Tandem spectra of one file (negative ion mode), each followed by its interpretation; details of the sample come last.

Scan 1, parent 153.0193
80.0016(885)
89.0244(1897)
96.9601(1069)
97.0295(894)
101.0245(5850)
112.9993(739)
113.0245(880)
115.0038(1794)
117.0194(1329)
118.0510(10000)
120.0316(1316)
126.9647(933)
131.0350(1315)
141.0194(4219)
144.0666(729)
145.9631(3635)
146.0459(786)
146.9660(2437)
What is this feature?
Ion C7H5O4-, likely [M-H]- of C7H6O4; structure open. Some main peaks are unassigned, so the spectrum may be mixed.

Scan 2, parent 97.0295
67.0189(8869) [C4H3O-]
69.0346(3427) [C4H5O-]
79.0189(6655) [C5H3O-]
97.0295(10000) [precursor]
Annotation?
Ion C5H5O2-, likely [M-H]- of C5H6O2; structure open.
Chance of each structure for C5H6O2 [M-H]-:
- Glutaconaldehyde, O=CC=CCC=O (15%)
- cyclopenta-2,4-diene-1,2-diol, OC1=CC=CC1O (15%)
- Furfuryl alcohol, OCc1ccco1 (10%)
- something else (60%)

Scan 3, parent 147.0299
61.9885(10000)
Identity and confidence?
Best ion formula, uncertain: C5H7O5-. This scan alone may not settle the call. Some main peaks are unassigned, so the spectrum may be mixed.

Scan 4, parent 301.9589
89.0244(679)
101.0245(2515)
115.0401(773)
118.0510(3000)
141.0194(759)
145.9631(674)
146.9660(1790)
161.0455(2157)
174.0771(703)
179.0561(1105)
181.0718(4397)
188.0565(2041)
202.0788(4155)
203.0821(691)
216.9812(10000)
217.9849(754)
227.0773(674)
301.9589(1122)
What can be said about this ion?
Small ions: 101.0245 C4H5O3-, 89.0244 C3H5O3-.

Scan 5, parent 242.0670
86.0248(2744) [C3H4NO2-]
198.0411(8901) [C8H8NO5-]
242.0662(10000) [precursor]
Best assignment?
Composition C10H12NO6-; not identified further. Likely class: Carboxylic acids and derivatives.

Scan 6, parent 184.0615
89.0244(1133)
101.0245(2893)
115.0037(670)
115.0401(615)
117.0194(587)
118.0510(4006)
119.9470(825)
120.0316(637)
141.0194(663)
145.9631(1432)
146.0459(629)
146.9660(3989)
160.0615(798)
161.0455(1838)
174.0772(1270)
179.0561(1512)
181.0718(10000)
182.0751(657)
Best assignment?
Best ion formula, uncertain: C8H10NO4-. Another ion of the same compound would help confirm this. Some main peaks are unassigned, so the spectrum may be mixed.

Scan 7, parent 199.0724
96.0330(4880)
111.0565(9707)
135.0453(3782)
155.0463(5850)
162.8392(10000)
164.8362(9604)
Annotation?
Ion C8H11N2O4-, likely [M-H]- of C8H12N2O4; structure open.

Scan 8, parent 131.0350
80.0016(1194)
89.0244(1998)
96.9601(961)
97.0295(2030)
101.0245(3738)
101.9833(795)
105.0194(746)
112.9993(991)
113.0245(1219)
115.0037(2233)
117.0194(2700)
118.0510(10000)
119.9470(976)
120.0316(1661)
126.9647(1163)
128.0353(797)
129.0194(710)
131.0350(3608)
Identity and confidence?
Ion C5H7O4-, likely [M-H]- of C5H8O4; structure open.

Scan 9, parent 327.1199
72.0091(5854) [C2H2NO2-]
265.1203(4917) [C13H17N2O4-]
327.1212(10000) [precursor]
What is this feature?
Best ion formula, uncertain: C14H19N2O7-.

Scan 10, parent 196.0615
152.0718(7619) [C8H10NO2-]
160.8422(5464)
196.0614(10000) [precursor]
What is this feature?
Best ion formula, uncertain: C9H10NO4-. Possibly formed in the source.

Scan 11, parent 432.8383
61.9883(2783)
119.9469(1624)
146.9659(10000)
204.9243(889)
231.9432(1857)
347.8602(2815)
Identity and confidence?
Likely inorganic or metal-containing ion.

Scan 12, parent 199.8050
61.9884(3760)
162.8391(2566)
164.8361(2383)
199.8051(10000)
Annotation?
Likely inorganic or metal-containing ion.

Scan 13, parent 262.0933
161.0455(2437) [C6H9O5-]
174.0772(2428) [C7H12NO4-]
202.0788(2666)
218.0670(3149) [C8H12NO6-]
218.1033(5708) [C9H16NO5-]
262.0933(10000) [precursor]
Annotation?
Best ion formula, uncertain: C10H16NO7-.
Chance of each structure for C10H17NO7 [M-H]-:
- CC(O)C(NC(CCCC(=O)O)C(=O)O)C(=O)O (32%)
- something else (68%)

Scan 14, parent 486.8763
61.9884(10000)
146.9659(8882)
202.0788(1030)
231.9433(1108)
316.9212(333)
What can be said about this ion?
Likely inorganic or metal-containing ion.

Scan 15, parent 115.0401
71.0139(10000) [C3H3O2-]
87.0452(576) [C4H7O2-]
115.0401(9419) [precursor]
Which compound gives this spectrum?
Ion C5H7O3-, likely [M-H]- of C5H8O3; structure open. This scan alone may not settle the call.
Chance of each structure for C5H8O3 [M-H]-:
- 4-methyloxetane-2-carboxylic acid, CC1CC(C(=O)O)O1 (7%)
- 4-hydroxy-3-methylbut-2-enoic acid, CC(=CC(=O)O)CO (5%)
- 2-Oxopentanoic acid, CCCC(=O)C(=O)O (4%)
- something else (84%)

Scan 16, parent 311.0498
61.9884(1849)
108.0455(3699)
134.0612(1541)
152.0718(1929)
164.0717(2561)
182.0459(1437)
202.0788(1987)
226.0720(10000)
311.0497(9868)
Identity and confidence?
Small ions: 108.0455 C6H6NO-.

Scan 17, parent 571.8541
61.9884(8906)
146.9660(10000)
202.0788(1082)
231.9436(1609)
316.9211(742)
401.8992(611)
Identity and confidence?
Likely inorganic or metal-containing ion.

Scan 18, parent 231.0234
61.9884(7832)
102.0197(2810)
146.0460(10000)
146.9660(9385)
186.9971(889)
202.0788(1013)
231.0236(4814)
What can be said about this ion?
Small ions: 102.0197 C3H4NO3-.

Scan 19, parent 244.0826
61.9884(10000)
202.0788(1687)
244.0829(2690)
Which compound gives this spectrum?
Composition C10H14NO6-; not identified further.

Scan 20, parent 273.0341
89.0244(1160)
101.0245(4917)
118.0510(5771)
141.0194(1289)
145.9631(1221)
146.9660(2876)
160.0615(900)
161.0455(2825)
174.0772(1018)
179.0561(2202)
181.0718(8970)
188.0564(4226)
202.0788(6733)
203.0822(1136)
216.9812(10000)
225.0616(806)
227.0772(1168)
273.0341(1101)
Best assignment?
Small ions: 118.0510 C4H8NO3-, 89.0244 C3H5O3-.

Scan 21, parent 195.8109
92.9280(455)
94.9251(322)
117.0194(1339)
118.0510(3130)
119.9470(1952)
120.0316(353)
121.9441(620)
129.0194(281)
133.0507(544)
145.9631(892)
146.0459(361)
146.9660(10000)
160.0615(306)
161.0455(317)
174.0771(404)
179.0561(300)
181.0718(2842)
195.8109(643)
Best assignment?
No confident match or formula.

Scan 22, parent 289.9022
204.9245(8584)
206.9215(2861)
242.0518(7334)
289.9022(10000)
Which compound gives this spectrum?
Likely inorganic or metal-containing ion. This scan alone may not settle the call.

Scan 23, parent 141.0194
69.0346(2377) [C4H5O-]
97.0296(10000) [C5H5O2-]
141.0194(2729) [precursor]
Annotation?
Ion C6H5O4-, likely [M-H]- of C6H6O4; structure open.
Chance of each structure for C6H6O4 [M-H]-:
- 4-hydroxymuconic semialdehyde, O=CC=C(O)C=CC(=O)O (12%)
- 5-hydroxymethyl-2-furancarboxylic acid, O=C(O)c1ccc(CO)o1 (10%)
- 2-hydroxy-6-oxohexa-2,4-dienoic acid, O=CC=CC=C(O)C(=O)O (4%)
- cis,cis-muconic acid, O=C(O)C=CC=CC(=O)O (4%)
- something else (70%)

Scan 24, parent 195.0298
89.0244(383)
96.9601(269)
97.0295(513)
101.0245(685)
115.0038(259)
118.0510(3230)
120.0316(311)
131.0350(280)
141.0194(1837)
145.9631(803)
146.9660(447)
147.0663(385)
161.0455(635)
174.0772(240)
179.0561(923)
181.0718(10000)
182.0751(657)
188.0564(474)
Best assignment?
Best ion formula, uncertain: C9H7O5-. Some main peaks are unassigned, so the spectrum may be mixed.

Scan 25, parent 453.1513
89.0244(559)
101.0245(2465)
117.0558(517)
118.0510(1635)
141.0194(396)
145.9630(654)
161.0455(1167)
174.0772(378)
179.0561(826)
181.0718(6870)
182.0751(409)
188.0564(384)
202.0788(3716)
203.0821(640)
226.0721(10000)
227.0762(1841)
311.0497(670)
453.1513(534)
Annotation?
Possibly a dimer of the ion at 226.0721. Formula candidates: C20H25N2O10- 0.72. Top candidate: [M-H]- of C20H26N2O10. Assuming C20H25N2O10-: fragment formulas: 226.0721 C10H12NO5-, 181.0718 C6H13O6-, 179.0561 C6H11O6-, 161.0455 C6H9O5-, 118.0510 C4H8NO3-, 117.0558 C5H9O3-, 101.0245 C4H5O3-, 89.0244 C3H5O3-.
